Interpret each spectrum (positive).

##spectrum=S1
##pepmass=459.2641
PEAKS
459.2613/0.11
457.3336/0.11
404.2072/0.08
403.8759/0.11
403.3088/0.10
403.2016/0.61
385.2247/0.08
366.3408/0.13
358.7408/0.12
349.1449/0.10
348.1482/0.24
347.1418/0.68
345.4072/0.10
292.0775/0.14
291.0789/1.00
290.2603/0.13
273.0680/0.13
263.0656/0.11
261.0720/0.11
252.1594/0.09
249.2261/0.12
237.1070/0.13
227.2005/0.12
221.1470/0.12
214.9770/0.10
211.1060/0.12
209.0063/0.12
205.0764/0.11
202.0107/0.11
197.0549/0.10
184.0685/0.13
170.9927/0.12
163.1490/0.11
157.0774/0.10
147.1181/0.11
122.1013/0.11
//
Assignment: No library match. No confident formula. Neutral losses: C4H8 to 403.2016. By mass alone: 163.1490 C12H19+, 147.1181 C11H15+. Retention time: 9.1 min.

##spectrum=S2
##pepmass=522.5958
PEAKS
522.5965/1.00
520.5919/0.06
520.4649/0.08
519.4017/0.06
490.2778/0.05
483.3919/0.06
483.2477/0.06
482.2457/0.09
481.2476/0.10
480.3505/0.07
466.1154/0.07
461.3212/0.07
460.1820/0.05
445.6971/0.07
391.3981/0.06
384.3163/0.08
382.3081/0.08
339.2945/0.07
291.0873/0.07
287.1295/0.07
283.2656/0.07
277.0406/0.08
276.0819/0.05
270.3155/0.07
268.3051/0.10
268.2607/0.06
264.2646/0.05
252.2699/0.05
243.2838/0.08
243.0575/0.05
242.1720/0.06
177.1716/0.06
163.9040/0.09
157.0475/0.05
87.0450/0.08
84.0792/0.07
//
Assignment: Tentative composition C36H76N+. This scan alone may not settle the call. Retention time: 9.2 min.

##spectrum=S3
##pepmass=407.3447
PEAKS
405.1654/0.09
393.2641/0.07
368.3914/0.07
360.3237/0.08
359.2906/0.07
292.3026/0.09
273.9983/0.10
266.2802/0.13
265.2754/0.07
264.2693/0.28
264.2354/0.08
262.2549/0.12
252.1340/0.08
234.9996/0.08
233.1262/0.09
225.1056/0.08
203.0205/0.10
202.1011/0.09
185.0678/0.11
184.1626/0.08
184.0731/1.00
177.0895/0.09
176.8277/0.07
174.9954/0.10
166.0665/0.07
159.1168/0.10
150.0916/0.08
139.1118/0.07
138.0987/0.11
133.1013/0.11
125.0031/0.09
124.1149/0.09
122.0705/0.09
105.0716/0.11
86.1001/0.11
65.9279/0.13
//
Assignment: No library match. No confident formula. By mass alone: 159.1168 C12H15+, 133.1013 C10H13+. Retention time: 9.3 min.

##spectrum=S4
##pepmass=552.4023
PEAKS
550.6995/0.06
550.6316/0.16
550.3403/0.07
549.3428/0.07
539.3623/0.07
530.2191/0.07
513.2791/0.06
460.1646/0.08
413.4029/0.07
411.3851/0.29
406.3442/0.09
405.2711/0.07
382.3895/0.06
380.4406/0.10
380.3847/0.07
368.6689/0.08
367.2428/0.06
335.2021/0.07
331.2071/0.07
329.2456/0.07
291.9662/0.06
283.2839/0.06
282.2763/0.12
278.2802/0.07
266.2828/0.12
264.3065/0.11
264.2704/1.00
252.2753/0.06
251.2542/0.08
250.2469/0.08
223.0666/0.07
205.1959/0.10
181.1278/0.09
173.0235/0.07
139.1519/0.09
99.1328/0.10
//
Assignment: Tentative composition C28H59NO7P+. This scan alone may not settle the call. Retention time: 9.4 min.
Peak formulas, by exact mass: 205.1959 C15H25+; 264.2704 C18H34N+; 266.2828 C18H36N+; 406.3442 C22H49NO3P+; 411.3851 C26H51O3+

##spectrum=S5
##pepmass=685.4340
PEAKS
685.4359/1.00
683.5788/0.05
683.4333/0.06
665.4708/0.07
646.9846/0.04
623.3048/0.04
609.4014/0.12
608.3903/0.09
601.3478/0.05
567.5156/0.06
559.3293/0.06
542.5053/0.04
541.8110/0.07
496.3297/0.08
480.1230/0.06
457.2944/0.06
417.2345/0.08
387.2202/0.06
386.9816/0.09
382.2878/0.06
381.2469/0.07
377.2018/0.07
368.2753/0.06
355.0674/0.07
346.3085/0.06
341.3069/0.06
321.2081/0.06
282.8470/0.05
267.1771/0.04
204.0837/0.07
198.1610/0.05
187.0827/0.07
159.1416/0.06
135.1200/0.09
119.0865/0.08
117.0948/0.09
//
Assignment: Ion formula C42H63NaO4P+; adduct and structure open. This ion alone may not settle the call. Retention time: 9.5 min.

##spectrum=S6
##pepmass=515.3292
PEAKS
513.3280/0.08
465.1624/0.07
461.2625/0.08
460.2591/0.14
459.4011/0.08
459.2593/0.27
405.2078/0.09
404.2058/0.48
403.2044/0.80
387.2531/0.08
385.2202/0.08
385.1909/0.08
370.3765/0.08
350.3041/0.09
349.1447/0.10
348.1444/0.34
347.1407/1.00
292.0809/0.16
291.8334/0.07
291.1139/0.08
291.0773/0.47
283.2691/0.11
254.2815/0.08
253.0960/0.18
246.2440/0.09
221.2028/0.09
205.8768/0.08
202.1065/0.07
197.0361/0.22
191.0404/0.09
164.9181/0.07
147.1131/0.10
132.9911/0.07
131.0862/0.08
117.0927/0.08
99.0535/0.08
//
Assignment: Tentative composition C31H48O4P+. This scan alone may not settle the call. Retention time: 9.5 min.
Peak formulas, by exact mass: 131.0862 C10H11+; 197.0361 C9H10O3P+; 291.0773 C15H16O4P+; 291.1139 C16H20O3P+; 347.1407 C19H24O4P+; 385.1909 C23H30O3P+; 403.2044 C23H32O4P+

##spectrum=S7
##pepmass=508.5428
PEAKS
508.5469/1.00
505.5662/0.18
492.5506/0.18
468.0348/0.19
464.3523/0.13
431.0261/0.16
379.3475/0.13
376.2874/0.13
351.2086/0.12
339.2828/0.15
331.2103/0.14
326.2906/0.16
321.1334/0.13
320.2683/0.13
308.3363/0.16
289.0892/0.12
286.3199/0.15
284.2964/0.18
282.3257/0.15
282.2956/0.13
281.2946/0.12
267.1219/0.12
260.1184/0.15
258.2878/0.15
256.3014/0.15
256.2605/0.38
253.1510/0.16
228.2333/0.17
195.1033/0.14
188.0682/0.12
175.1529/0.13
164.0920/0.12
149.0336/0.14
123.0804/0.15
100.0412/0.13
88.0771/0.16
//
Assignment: Tentative composition C34H70NO+. This scan alone may not settle the call. Some main peaks are unassigned, so the spectrum may be mixed. Retention time: 9.6 min.

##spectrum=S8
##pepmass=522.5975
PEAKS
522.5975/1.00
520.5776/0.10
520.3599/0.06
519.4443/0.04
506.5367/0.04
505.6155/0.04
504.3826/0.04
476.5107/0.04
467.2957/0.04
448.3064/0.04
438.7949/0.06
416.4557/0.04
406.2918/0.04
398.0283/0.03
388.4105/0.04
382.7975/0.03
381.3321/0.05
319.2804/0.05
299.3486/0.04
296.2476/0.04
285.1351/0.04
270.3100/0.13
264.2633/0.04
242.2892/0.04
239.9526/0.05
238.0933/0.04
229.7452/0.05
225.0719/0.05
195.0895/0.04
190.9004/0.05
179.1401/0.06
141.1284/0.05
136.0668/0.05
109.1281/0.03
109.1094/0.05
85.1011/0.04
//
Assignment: Tentative composition C36H76N+. Retention time: 9.7 min.

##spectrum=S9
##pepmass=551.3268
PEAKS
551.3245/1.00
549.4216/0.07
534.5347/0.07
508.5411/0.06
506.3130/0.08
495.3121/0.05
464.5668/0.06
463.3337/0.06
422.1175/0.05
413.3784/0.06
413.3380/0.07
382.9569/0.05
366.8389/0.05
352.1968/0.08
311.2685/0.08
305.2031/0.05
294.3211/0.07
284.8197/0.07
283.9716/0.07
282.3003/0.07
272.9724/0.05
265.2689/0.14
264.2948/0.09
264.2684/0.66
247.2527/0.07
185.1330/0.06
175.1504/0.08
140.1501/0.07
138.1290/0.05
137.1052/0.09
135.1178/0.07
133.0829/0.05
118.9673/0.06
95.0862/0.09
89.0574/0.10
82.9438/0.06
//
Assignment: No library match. No confident formula. By mass alone: 138.1290 C9H16N+, 135.1178 C10H15+, 95.0862 C7H11+. Retention time: 9.7 min.

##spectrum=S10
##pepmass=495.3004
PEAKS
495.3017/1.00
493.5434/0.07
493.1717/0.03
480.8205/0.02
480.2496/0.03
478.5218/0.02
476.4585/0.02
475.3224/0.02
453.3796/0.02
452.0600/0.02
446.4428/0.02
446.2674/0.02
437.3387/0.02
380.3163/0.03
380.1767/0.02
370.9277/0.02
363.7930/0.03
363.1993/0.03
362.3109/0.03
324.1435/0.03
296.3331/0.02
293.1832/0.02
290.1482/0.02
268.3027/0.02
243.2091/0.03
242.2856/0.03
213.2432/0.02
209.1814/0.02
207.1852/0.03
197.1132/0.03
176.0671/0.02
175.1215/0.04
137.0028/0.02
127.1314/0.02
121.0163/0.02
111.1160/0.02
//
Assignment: Ion formula C29H45NaO3P+; adduct and structure open. This ion alone may not settle the call. Retention time: 9.8 min.

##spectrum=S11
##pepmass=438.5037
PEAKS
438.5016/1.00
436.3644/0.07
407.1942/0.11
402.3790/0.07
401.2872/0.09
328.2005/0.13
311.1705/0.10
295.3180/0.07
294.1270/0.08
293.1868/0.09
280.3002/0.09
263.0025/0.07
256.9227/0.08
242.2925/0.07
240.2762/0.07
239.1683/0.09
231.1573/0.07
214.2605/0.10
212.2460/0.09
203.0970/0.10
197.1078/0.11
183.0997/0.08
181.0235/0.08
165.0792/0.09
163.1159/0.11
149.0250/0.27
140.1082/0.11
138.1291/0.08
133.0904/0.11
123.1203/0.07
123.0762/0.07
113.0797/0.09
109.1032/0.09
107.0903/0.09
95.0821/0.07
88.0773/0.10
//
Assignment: Tentative composition C30H64N+. Retention time: 9.8 min.

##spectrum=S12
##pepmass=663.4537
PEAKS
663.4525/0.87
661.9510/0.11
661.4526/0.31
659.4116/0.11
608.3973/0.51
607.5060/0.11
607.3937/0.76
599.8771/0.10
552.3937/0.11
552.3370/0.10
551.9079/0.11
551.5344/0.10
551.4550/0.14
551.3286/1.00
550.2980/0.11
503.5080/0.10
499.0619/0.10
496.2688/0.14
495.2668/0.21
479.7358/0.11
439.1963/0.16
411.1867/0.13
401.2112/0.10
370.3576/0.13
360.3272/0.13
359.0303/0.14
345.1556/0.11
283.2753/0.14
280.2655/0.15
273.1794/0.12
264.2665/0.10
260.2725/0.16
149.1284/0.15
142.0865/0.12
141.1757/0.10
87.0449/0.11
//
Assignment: Likely formula C42H63O4P ([M+H]+, ion C42H64O4P+). Retention time: 9.9 min.

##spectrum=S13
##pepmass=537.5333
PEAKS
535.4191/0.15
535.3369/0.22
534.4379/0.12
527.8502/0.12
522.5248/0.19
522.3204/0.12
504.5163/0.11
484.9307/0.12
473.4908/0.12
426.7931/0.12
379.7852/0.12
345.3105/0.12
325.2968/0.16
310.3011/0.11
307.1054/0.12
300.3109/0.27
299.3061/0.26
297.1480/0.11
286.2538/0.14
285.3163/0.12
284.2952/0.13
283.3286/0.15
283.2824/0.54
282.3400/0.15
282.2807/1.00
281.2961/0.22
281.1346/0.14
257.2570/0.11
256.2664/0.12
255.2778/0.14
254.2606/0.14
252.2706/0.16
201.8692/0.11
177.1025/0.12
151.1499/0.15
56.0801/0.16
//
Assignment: Tentative composition C34H69N2O2+. This scan alone may not settle the call. Retention time: 10.1 min.

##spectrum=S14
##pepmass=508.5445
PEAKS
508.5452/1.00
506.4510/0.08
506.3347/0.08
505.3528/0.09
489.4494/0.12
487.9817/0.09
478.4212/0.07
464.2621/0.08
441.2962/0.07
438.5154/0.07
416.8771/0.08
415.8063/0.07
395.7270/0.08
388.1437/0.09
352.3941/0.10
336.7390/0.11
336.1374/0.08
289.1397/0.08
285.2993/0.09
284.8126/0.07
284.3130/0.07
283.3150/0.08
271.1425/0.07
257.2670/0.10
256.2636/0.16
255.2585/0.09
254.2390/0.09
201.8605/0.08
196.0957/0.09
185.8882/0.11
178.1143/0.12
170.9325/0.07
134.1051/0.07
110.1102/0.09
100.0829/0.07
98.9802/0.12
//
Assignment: Tentative composition C34H70NO+. Retention time: 10.1 min.

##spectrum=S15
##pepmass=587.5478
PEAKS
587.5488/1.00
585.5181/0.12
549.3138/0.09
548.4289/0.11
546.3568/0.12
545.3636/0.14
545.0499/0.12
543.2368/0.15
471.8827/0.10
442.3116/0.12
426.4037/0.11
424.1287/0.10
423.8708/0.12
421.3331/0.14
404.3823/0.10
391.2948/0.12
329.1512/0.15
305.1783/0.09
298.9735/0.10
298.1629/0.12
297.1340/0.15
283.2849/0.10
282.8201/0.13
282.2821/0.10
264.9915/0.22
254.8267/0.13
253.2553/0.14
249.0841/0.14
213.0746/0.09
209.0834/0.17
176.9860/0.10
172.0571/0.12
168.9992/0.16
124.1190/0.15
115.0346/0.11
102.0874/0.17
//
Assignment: Ion formula C36H72N2NaO2+; adduct and structure open. This ion alone may not settle the call. Some main peaks are unassigned, so the spectrum may be mixed. Retention time: 10.1 min.

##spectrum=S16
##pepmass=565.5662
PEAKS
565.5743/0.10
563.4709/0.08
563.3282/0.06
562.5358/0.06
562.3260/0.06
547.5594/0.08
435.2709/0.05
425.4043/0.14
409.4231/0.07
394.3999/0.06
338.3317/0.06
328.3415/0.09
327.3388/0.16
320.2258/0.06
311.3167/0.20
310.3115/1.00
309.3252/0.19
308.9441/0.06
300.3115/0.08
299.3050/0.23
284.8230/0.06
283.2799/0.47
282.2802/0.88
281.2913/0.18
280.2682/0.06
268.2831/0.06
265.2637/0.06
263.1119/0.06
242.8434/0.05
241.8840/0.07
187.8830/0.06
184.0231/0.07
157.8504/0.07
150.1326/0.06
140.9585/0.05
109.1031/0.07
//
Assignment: Likely formula C36H72N2O2 ([M+H]+, ion C36H73N2O2+). Retention time: 10.2 min.
Peak formulas, by exact mass: 265.2637 C17H33N2+; 282.2802 C18H36NO+; 299.3050 C18H39N2O+; 309.3252 C20H41N2+; 310.3115 C20H40NO+; 327.3388 C20H43N2O+; 547.5594 C36H71N2O+
Chance of each structure for C36H72N2O2 [M+H]+: N-[2-(hexadecanoylamino)ethyl]octadecanamide, CCCCCCCCCCCCCCCCCC(=O)NCCNC(=O)CCCCCCCCCCCCCCC 0.29; N-[4-(hexadecanoylamino)butyl]hexadecanamide, CCCCCCCCCCCCCCCC(=O)NCCCCNC(=O)CCCCCCCCCCCCCCC 0.13; not listed 0.58

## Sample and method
Organism listed for the study: Homo sapiens
Instrument: maXis
Preparation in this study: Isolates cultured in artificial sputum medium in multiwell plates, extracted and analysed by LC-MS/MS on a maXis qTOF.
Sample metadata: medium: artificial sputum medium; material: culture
Dataset: CF Strains ASM Media
